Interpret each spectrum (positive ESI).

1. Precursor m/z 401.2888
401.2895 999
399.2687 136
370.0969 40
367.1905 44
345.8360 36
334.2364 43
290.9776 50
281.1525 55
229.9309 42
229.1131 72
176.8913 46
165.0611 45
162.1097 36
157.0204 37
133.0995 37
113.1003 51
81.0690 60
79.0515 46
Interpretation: Ion formula probably C20H42NaO6+. Another ion of the same compound would help confirm this. Observed at 4.2 min.

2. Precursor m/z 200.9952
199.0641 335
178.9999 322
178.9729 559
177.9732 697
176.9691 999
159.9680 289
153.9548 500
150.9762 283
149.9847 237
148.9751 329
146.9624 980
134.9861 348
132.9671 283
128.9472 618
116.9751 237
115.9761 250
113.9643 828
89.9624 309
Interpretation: Neutral losses: 3 H2O to 146.9624. No formula scored well. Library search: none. Observed at 4.2 min.

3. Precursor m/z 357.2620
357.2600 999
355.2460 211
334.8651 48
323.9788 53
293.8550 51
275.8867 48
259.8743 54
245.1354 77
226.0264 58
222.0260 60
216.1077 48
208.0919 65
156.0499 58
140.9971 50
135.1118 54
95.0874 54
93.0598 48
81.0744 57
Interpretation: Ion formula probably C18H38NaO5+. Another ion of the same compound would help confirm this. Observed at 4.2 min.

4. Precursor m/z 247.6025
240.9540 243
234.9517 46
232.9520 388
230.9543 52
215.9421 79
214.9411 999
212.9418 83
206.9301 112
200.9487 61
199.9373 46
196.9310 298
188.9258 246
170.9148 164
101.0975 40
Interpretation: Likely inorganic or metal-containing ion. Estimated probability 0.80. Observed at 4.3 min.

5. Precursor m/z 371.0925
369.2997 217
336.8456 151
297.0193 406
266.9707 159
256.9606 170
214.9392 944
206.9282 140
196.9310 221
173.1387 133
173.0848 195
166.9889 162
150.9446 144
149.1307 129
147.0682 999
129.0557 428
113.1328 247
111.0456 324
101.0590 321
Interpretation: No formula scored well. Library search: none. Observed at 4.3 min.

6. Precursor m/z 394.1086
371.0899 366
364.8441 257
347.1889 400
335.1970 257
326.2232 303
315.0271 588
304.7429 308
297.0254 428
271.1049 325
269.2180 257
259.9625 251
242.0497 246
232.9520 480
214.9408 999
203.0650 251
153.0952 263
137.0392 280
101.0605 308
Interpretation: Ion formula probably C19H22Cl2N3O2+. Observed at 4.3 min.

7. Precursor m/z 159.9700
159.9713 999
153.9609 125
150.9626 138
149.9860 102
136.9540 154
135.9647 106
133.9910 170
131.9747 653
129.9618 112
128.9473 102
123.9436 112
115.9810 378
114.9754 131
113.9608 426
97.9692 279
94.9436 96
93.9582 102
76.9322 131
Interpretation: Neutral losses: CO to 131.9747, CO2 to 115.9810. No formula scored well. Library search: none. Observed at 4.4 min.

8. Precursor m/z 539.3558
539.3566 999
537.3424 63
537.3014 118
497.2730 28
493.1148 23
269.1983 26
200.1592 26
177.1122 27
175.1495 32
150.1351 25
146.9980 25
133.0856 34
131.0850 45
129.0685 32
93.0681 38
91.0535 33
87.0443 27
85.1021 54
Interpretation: No formula scored well. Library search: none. Observed at 4.4 min.

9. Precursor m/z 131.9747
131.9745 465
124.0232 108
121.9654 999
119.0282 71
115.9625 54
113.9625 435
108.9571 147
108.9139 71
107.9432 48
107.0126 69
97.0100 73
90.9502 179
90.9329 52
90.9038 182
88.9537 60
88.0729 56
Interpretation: Probably not a sample metabolite as such: iron adduct ion, FeC2H6NO2+. Estimated probability 0.97. Observed at 4.4 min.

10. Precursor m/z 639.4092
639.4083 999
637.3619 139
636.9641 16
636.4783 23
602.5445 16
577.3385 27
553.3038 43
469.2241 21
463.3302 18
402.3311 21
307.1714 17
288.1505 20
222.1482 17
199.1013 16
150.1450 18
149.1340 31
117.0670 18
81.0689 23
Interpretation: Ion formula probably C33H60NaO10+. A better scan would help confirm this. Observed at 4.6 min.

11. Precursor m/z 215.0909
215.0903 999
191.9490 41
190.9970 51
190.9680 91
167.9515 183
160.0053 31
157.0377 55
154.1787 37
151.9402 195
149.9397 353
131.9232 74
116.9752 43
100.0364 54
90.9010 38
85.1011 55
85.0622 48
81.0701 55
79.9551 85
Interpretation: No formula scored well. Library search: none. Observed at 4.7 min.

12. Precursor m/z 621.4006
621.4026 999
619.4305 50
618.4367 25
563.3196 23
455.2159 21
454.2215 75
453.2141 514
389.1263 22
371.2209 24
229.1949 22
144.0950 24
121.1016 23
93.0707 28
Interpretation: Candidate ion formulas, none certain: C35H57O9+, score 0.36. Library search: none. Observed at 4.7 min.

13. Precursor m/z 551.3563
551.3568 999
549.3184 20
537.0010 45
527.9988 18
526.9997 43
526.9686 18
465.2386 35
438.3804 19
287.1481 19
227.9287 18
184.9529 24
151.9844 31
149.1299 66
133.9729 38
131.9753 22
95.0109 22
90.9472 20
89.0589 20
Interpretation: Ion formula probably C31H51O8+. A better scan would help confirm this. Observed at 4.7 min.

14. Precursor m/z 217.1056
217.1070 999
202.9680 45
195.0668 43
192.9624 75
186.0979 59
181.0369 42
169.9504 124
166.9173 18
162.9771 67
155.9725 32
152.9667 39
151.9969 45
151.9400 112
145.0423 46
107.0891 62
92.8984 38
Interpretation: Ion formula probably C10H17O5+. Possibly formed in the source. Observed at 4.7 min.

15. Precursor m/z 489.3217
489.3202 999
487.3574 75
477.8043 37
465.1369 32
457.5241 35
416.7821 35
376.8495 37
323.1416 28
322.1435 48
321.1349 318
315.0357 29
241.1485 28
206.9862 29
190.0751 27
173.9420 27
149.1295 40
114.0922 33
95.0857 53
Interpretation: No formula scored well. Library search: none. Observed at 4.7 min.

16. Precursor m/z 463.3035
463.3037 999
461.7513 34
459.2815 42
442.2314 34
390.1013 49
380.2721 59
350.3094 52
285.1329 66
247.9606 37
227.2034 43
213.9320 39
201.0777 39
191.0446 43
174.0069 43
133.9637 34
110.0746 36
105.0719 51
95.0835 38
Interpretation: Ion formula C25H44NaO6+; adduct and structure open. Another ion of the same compound would help confirm this. Observed at 4.8 min.

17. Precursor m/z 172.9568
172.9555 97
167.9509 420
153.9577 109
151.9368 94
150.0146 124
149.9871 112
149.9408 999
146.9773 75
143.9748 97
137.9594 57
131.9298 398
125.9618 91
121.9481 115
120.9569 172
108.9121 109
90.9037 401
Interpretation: Likely inorganic or metal-containing ion. Estimated probability 0.80. Observed at 4.8 min.

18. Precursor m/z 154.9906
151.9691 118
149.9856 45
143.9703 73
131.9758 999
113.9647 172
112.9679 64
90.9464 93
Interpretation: Likely inorganic or metal-containing ion. Estimated probability 0.80. Observed at 4.8 min.

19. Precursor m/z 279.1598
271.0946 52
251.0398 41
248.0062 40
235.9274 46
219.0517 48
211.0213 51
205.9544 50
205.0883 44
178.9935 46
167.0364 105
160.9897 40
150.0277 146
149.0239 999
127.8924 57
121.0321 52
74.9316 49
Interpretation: Ion C16H23O4+, likely [M+H]+ of C16H22O4; structure open. Class: Benzene and substituted derivatives. Estimated probability 0.83. Observed at 4.8 min.
Peak assignments: 149.0239 = C8H5O3+

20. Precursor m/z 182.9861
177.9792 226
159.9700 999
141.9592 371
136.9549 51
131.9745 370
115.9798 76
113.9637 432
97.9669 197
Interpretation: Likely inorganic or metal-containing ion. Estimated probability 0.80. Observed at 4.9 min.

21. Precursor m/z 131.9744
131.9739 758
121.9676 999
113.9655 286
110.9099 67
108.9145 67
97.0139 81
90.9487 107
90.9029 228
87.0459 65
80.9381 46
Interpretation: Likely inorganic or metal-containing ion. Estimated probability 0.80. Observed at 5.0 min.

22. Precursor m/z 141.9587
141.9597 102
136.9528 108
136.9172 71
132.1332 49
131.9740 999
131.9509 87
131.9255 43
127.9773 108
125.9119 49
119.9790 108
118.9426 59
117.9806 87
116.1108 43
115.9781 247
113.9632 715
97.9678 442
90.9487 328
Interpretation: Likely inorganic or metal-containing ion. Estimated probability 0.80. Observed at 5.0 min.

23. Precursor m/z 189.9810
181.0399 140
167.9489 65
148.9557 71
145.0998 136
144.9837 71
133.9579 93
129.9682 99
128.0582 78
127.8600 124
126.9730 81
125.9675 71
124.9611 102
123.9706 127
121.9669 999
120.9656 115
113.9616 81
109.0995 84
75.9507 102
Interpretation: Likely inorganic or metal-containing ion. A better scan would help confirm this. Estimated probability 0.77. Observed at 5.2 min.

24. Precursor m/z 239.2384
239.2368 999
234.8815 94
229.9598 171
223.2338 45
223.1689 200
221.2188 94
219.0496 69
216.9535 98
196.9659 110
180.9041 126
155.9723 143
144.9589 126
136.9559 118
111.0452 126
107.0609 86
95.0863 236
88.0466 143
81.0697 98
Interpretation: Ion formula probably C16H31O+. A better scan would help confirm this. Some main peaks are unassigned, so the spectrum may be mixed. Observed at 5.2 min.

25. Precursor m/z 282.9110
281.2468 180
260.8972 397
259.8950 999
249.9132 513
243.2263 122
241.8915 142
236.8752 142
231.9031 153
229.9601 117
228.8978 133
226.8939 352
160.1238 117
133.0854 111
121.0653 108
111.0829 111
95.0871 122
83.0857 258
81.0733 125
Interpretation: No formula scored well. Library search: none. Observed at 5.3 min.

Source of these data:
Acquired on: maXis
This injection: method: RP C18 LC-MS/MS positive, maXis qTOF; run type: blank
Dataset: AMG 500 antibiotics 09222016
Repository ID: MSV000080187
